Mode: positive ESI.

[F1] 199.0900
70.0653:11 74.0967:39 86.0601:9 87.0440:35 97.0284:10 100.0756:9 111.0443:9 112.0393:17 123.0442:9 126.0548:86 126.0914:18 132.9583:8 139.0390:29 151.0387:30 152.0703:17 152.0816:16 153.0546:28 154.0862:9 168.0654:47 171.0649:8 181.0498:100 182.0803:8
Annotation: By mass alone: 126.0914 C7H12NO+, 100.0756 C5H10NO+, 86.0601 C4H8NO+, 74.0967 C4H12N+, 70.0653 C4H8N+. Eluted at 27 s.

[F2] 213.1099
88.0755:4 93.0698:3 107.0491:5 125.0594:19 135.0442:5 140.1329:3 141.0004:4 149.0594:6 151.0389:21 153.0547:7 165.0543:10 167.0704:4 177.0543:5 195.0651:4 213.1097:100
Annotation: By mass alone: 167.0704 C9H11O3+, 153.0547 C8H9O3+, 125.0594 C7H9O2+, 88.0755 C4H10NO+. Eluted at 62 s.

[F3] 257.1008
71.0495:10[C4H7O+] 73.0288:10[C3H5O2+] 89.0597:5[C4H9O2+] 107.0490:5[C7H7O+] 125.0594:18[C7H9O2+] 140.0684:4 141.0546:10[C7H9O3+] 153.0546:100[C8H9O3+] 167.0706:41[C9H11O3+ loss of C3H6O3] 169.0494:100[C8H9O4+ loss of C4H8O2] 170.0574:19[C8H10O4+•] 177.0548:5[C10H9O3+ loss of C2H8O3] 207.0650:4[C11H11O4+ loss of CH6O2] 239.0894:5 257.0998:73[C12H17O6+ (precursor)]
Annotation: Best ion formula, uncertain: C12H17O6+. Eluted at 28 s.

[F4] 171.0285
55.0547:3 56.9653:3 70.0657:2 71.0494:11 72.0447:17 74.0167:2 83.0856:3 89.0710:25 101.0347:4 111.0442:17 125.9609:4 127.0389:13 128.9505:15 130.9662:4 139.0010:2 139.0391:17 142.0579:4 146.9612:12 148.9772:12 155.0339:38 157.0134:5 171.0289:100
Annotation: Ion C7H7O5+, likely [M+H]+ of C7H6O5; structure open. Eluted at 55 s.

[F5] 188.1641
119.0857:5 129.0909:100[C7H13O2+ loss of C3H9N] 131.0858:5 142.1589:9[C9H20N+ loss of CH2O2] 145.1001:4 146.0597:4 147.0809:4 147.1162:4 171.1174:4 188.1644:31[C10H22NO2+ (precursor)]
Annotation: Ion C10H22NO2+, likely [M]+ of C10H22NO2; structure open. Class: Organonitrogen compounds. A better scan would help confirm this. Eluted at 80 s.
Ranked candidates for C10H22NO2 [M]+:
  trimethyl(2-pentanoyloxyethyl)azanium, CCCCC(=O)OCC[N+](C)(C)C 0.17
  trimethyl-[2-(3-methylbutanoyloxy)ethyl]azanium, CC(C)CC(=O)OCC[N+](C)(C)C 0.15
  none of these 0.68

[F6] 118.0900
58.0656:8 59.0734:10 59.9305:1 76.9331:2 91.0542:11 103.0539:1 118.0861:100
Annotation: No confident match or formula. Eluted at 94 s.

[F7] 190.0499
105.0696:4 119.0856:8 121.0647:4 131.0856:7 133.0637:4 143.0852:8 145.1012:7 147.0802:8 147.1169:6 149.0966:4 161.0960:20 162.0548:100[C9H8NO2+ loss of CO] 171.1163:8
Annotation: Ion C10H8NO3+, likely [M+H]+ of C10H7NO3; structure open. A better scan would help confirm this. Eluted at 98 s.
Ranked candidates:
  Kynurenic acid, O=C(O)c1cc(=O)c2ccccc2[nH]1 as [M+H]+ 0.31
  2-oxo-3-phenyl-1,3-oxazol-3-ium-3-carbaldehyde, O=C[N+]1(c2ccccc2)C=COC1=O as [M]+ 0.03
  (8-hydroxyquinolin-2-yl) formate, O=COc1ccc2cccc(O)c2n1 as [M+H]+ 0.03
  none of these 0.63

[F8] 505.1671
71.9877:6 74.9913:5 75.0586:5 82.9449:7 137.0601:14[C8H9O2+] 203.0523:100[C6H12NaO6+] 276.9290:6 505.1634:26[C23H30NaO11+ (precursor)]
Annotation: Tentatively Hovetrichoside A, COc1cc(C(CO)C(OC2OC(CO)C(O)C(O)C2O)c2ccc(O)c(OC)c2)ccc1O or a related isomer (C23H30O11, [M+Na]+). Eluted at 104 s.
Ranked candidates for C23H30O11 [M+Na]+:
  Hovetrichoside A, COc1cc(C(CO)C(OC2OC(CO)C(O)C(O)C2O)c2ccc(O)c(OC)c2)ccc1O 0.57
  none of these 0.43

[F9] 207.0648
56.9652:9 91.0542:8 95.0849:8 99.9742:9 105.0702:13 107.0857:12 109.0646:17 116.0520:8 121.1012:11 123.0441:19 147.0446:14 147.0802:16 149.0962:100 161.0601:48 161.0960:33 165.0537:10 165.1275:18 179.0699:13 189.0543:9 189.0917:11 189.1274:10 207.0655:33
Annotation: Composition C11H11O4+; not identified further. Eluted at 88 s.

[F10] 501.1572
77.9860:1 87.8763:1 115.9569:1 200.0649:1 206.0551:11[C9H11NaO4+•] 207.0627:3[C9H12NaO4+] 229.0685:2[C8H14NaO6+] 313.6624:1 317.0843:26[C11H18NaO9+] 326.0637:1 369.1164:5[C15H22NaO9+] 501.1581:100[C20H30NaO13+ (precursor)]
Annotation: Tentatively COc1cc(OC)c(OC2OC(COC3OCC(O)(CO)C3O)C(O)C(O)C2O)c(OC)c1 or a related isomer (C20H30O13, [M+Na]+). Class: Organooxygen compounds. Eluted at 33 s.

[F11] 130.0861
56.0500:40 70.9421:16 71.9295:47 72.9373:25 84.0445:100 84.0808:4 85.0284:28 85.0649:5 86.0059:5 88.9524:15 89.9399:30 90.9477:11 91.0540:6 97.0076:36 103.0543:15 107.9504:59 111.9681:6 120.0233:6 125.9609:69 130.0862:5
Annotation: Ion C6H12NO2+, likely [M+H]+ of C6H11NO2; structure open. Much of the strong signal is not assigned to this ion. Eluted at 39 s.

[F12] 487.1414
146.9379:2 157.0479:2[C5H10NaO4+] 192.0392:22[C8H9NaO4+•] 301.0211:2 317.0842:12[C11H18NaO9+] 355.0987:3[C14H20NaO9+] 360.7107:3 456.1239:3[C18H25NaO12+•] 465.9738:2 487.1415:100[C19H28NaO13+ (precursor)]
Annotation: Best ion formula, uncertain: C19H28NaO13+. Eluted at 32 s.

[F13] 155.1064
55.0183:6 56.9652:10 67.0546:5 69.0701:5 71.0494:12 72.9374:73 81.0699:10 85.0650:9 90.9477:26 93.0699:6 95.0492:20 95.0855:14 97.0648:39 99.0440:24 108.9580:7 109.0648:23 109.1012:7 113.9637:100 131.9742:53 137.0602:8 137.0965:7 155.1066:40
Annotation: Ion C9H15O2+, likely [M+H]+ of C9H14O2; structure open. Much of the strong signal is not assigned to this ion. Eluted at 34 s.

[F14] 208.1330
87.0441:43[C4H7O2+] 122.0964:100[C8H12N+ loss of C4H6O2] 149.0595:7[C9H9O2+ loss of C3H9N] 161.0595:6 162.0548:62 208.1330:92[C12H18NO2+ (precursor)]
Annotation: Composition C12H18NO2+; not identified further. A better scan would help confirm this. Eluted at 42 s.
Ranked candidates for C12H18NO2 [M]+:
  4-(2,4,6-trimethylpyridin-1-ium-1-yl)butanoic acid, Cc1cc(C)[n+](CCCC(=O)O)c(C)c1 0.19
  none of these 0.81

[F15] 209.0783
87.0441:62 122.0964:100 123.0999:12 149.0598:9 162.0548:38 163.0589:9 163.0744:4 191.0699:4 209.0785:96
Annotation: By mass alone: 87.0441 C4H7O2+. Eluted at 43 s.

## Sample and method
Species: Homo sapiens
Mass spectrometer: Q Exactive
Preparation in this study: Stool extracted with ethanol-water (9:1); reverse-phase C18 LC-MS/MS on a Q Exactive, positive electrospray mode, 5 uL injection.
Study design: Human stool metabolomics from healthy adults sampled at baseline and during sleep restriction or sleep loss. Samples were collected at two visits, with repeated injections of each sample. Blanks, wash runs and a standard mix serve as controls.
Treatment: sleep restriction/sleep loss
Method: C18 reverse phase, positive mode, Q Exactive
Time: visit 1
Extract: ethanol-water (9:1)
Material: stool
Dataset: ONR Primary - Stool
Accession: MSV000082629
